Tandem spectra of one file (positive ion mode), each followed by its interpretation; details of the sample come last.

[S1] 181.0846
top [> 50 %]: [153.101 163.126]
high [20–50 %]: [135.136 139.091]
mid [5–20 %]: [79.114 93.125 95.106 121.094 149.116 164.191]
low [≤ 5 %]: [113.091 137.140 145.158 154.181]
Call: Best ion formula, uncertain: C10H13O3+. This scan alone may not settle the call. Much of the strong signal is not assigned to this ion. Retention time: 11.2 min.

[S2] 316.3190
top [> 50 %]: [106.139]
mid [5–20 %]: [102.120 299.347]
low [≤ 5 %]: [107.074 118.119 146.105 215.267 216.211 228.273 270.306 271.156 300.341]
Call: Best ion formula, uncertain: C19H42NO2+. This scan alone may not settle the call. Much of the strong signal is not assigned to this ion. Retention time: 11.3 min.

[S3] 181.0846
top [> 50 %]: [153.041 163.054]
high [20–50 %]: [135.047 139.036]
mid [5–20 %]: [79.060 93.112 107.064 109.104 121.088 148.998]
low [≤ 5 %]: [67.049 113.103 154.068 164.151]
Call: Best ion formula, uncertain: C10H13O3+. This scan alone may not settle the call. Much of the strong signal is not assigned to this ion. Retention time: 11.3 min.

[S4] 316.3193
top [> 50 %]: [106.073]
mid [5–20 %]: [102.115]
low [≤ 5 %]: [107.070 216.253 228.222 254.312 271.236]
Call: Best ion formula, uncertain: C19H42NO2+. This scan alone may not settle the call. Much of the strong signal is not assigned to this ion. Retention time: 11.3 min.

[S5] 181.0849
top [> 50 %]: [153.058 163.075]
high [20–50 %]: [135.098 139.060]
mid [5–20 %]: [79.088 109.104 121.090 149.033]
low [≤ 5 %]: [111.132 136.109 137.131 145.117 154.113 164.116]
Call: Best ion formula, uncertain: C10H13O3+. This scan alone may not settle the call. Much of the strong signal is not assigned to this ion. Retention time: 11.3 min.

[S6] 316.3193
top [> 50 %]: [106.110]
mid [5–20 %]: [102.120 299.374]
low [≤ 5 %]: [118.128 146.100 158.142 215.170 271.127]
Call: Best ion formula, uncertain: C19H42NO2+. This scan alone may not settle the call. Much of the strong signal is not assigned to this ion. Retention time: 11.3 min.

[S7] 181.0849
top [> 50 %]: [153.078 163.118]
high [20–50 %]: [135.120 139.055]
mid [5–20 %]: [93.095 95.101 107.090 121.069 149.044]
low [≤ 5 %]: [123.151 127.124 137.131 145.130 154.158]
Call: Best ion formula, uncertain: C10H13O3+. This scan alone may not settle the call. Much of the strong signal is not assigned to this ion. Retention time: 11.3 min.

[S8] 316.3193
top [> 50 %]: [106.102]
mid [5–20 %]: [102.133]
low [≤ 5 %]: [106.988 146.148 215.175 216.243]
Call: Best ion formula, uncertain: C19H42NO2+. This scan alone may not settle the call. Much of the strong signal is not assigned to this ion. Retention time: 11.3 min.

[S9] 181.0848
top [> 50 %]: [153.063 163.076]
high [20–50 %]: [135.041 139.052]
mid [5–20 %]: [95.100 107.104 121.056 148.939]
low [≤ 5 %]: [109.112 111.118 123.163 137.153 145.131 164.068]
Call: Best ion formula, uncertain: C10H13O3+. This scan alone may not settle the call. Much of the strong signal is not assigned to this ion. Retention time: 11.3 min.

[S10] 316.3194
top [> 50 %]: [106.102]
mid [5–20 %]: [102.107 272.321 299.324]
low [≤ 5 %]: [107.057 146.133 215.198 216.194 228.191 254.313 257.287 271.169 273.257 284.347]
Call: Best ion formula, uncertain: C19H42NO2+. This scan alone may not settle the call. Much of the strong signal is not assigned to this ion. Retention time: 11.3 min.

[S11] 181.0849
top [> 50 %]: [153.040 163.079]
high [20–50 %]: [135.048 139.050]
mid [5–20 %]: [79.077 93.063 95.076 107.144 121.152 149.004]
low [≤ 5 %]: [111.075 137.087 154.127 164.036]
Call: Best ion formula, uncertain: C10H13O3+. This scan alone may not settle the call. Much of the strong signal is not assigned to this ion. Retention time: 11.3 min.

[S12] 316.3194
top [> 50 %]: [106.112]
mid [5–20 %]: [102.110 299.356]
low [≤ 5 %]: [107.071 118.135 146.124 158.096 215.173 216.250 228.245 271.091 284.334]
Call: Best ion formula, uncertain: C19H42NO2+. This scan alone may not settle the call. Much of the strong signal is not assigned to this ion. Retention time: 11.3 min.

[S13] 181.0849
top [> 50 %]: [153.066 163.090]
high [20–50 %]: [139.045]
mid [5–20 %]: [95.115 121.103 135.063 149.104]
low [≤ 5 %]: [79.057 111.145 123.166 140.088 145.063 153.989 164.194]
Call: Best ion formula, uncertain: C10H13O3+. This scan alone may not settle the call. Much of the strong signal is not assigned to this ion. Retention time: 11.3 min.

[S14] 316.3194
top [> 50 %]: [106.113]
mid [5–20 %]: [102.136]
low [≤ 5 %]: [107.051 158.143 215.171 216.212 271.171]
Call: Best ion formula, uncertain: C19H42NO2+. This scan alone may not settle the call. Much of the strong signal is not assigned to this ion. Retention time: 11.3 min.

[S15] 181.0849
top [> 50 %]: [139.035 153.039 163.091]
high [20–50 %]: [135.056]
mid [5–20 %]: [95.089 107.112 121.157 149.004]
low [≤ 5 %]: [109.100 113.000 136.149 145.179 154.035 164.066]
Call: Best ion formula, uncertain: C10H13O3+. This scan alone may not settle the call. Much of the strong signal is not assigned to this ion. Retention time: 11.3 min.

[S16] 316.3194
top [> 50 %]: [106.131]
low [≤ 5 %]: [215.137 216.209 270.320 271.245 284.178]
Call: Best ion formula, uncertain: C19H42NO2+. This scan alone may not settle the call. Much of the strong signal is not assigned to this ion. Retention time: 11.4 min.

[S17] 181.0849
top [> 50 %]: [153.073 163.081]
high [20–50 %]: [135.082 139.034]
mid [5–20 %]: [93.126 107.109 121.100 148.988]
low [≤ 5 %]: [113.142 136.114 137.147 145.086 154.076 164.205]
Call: Best ion formula, uncertain: C10H13O3+. Much of the strong signal is not assigned to this ion. Retention time: 11.4 min.

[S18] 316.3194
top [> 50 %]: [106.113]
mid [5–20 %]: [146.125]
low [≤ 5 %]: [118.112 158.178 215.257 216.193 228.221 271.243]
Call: Best ion formula, uncertain: C19H42NO2+. This scan alone may not settle the call. Much of the strong signal is not assigned to this ion. Retention time: 11.4 min.

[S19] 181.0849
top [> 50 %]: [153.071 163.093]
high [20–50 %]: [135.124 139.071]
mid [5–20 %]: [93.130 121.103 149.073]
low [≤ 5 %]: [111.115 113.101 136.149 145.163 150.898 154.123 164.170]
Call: Best ion formula, uncertain: C10H13O3+. This scan alone may not settle the call. Much of the strong signal is not assigned to this ion. Retention time: 11.4 min.

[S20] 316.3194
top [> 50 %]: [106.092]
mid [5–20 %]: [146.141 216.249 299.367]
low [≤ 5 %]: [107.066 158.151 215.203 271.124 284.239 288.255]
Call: Best ion formula, uncertain: C19H42NO2+. This scan alone may not settle the call. Much of the strong signal is not assigned to this ion. Retention time: 11.4 min.

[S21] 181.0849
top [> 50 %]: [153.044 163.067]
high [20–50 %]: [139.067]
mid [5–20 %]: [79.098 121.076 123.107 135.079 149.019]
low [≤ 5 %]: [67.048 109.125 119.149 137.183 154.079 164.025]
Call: Best ion formula, uncertain: C10H13O3+. This scan alone may not settle the call. Much of the strong signal is not assigned to this ion. Retention time: 11.4 min.

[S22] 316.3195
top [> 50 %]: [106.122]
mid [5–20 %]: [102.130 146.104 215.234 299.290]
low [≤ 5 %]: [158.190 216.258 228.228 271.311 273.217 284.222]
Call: Best ion formula, uncertain: C19H42NO2+. This scan alone may not settle the call. Much of the strong signal is not assigned to this ion. Retention time: 11.4 min.

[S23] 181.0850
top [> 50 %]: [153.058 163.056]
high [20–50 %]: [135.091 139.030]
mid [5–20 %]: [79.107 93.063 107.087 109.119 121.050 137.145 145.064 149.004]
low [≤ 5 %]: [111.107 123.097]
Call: Best ion formula, uncertain: C10H13O3+. This scan alone may not settle the call. Much of the strong signal is not assigned to this ion. Retention time: 11.4 min.

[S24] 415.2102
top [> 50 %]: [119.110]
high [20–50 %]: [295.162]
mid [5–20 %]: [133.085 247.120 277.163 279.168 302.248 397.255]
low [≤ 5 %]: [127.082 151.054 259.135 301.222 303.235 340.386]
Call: Best ion formula, uncertain: C22H32NaO6+. This scan alone may not settle the call. Much of the strong signal is not assigned to this ion. Retention time: 11.4 min.

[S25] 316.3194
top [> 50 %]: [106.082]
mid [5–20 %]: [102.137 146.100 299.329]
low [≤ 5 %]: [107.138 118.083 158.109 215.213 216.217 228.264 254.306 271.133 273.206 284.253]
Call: Best ion formula, uncertain: C19H42NO2+. This scan alone may not settle the call. Much of the strong signal is not assigned to this ion. Retention time: 11.4 min.

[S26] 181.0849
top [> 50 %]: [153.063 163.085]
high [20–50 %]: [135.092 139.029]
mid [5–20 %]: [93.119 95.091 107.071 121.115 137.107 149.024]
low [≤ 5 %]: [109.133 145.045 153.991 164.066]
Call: Best ion formula, uncertain: C10H13O3+. This scan alone may not settle the call. Much of the strong signal is not assigned to this ion. Retention time: 11.4 min.

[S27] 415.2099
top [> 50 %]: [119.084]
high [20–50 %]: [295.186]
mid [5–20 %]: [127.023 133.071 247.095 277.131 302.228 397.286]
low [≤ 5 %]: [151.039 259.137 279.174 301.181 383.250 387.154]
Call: Best ion formula, uncertain: C24H31O6+. This scan alone may not settle the call. Retention time: 11.4 min.
Peak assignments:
- 119.084 = C9H11+
- 127.023 = C2H7O6+
- 247.095 = C14H15O4+ loss of C10H16O2
- 279.174 = C20H23O+ loss of C4H8O5

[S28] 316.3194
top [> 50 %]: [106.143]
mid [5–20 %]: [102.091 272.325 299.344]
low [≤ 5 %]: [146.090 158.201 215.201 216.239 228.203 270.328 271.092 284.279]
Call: Best ion formula, uncertain: C19H42NO2+. This scan alone may not settle the call. Much of the strong signal is not assigned to this ion. Retention time: 11.4 min.

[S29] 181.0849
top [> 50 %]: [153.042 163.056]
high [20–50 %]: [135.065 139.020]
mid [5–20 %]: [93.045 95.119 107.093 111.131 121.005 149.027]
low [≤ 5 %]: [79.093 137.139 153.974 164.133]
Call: Best ion formula, uncertain: C10H13O3+. This scan alone may not settle the call. Much of the strong signal is not assigned to this ion. Retention time: 11.4 min.

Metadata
Organism: Homo sapiens
Acquired on: LTQ Orbitrap Velos (Thermo Scientific)
Material: maternal plasma
Dataset: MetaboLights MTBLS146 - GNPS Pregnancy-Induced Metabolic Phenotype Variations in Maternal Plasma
